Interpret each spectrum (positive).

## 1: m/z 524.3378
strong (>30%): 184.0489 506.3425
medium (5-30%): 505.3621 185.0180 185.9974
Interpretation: Ion formula C25H51NO8P+; adduct and structure open. This scan alone may not settle the call. Elutes at 461 s.

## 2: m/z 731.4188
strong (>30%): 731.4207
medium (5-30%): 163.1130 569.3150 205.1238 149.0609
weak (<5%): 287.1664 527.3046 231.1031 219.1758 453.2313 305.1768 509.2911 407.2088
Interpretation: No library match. Tentative formulas, best first: C44H59O9+ 0.79. Top candidate: [M+H]+ of C44H58O9. Under C44H59O9+: main product ions: 569.3150 C33H45O8+, 527.3046 C31H43O7+, 287.1664 C18H23O3+, 205.1238 C13H17O2+, 163.1130 C11H15O+, 149.0609 C9H9O2+. Elutes at 1146 s.

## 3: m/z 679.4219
strong (>30%): 662.4207 [C39H59NaO7+•]
medium (5-30%): 661.3046 401.2798
weak (<5%): 618.4052 650.0115 594.7831 536.4324 621.1700 309.2071 292.1345 405.3466 669.8517 265.1645 375.7648 597.5417 622.0524
Interpretation: Best ion formula, uncertain: C39H60NaO8+. Estimated probability 0.58. Elutes at 505 s.
Chance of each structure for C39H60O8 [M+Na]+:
- C=CC=CCCC1OC2CCC3(C)OC4C(O)CC5(C)OC(CCC=C(C)C(C)=CC=O)C(C)CC5OC4CC3OC2CCC1(C)O, p=38%
- not listed, p=62%

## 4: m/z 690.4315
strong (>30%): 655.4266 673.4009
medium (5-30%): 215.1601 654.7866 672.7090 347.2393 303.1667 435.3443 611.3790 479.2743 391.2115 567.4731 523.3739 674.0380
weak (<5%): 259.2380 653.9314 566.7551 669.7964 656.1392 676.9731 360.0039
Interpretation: Ion formula C31H64NO15+; adduct and structure open. This scan alone may not settle the call. Some main peaks are unassigned, so the spectrum may be mixed. Elutes at 146 s.

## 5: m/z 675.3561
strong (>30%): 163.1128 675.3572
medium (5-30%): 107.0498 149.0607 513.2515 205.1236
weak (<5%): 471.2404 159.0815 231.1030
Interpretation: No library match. Tentative formulas, best first: C40H51O9+ 0.75. Top candidate: [M+H]+ of C40H50O9. Under C40H51O9+: main product ions: 513.2515 C29H37O8+, 205.1236 C13H17O2+, 163.1128 C11H15O+, 149.0607 C9H9O2+, 107.0498 C7H7O+. Elutes at 1144 s.

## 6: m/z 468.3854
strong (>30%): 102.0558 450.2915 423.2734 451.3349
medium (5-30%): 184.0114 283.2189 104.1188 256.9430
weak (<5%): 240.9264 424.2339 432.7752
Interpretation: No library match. No formula scored well. By mass alone: 104.1188 C4H14N3+, 102.0558 C4H8NO2+. Elutes at 393 s.

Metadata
Organism or sample type: Homo sapiens
Acquired on: LTQ Orbitrap Velos
Preparation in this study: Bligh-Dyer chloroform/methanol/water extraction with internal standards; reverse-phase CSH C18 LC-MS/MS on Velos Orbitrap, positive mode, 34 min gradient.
Treatment: viral protein E plasmid
Time: 48 h
Material: cells
Strain: HEK293T
Title: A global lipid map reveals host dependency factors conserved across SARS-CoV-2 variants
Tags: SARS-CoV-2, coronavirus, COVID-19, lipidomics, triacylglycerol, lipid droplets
